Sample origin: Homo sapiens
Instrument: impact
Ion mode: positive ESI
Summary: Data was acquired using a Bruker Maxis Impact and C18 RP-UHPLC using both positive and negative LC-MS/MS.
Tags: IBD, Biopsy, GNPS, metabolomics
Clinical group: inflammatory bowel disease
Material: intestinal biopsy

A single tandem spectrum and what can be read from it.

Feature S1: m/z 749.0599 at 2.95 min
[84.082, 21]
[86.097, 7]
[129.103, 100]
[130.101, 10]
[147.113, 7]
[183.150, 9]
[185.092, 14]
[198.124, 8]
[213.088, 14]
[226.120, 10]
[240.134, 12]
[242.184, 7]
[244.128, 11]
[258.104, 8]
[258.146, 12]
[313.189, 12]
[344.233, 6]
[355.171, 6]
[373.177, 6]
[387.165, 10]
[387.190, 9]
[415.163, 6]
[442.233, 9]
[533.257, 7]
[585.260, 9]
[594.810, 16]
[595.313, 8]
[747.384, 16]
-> Low-mass fragments fit 147.113 C6H15N2O2+, 129.103 C6H13N2O+, 86.097 C5H12N+.
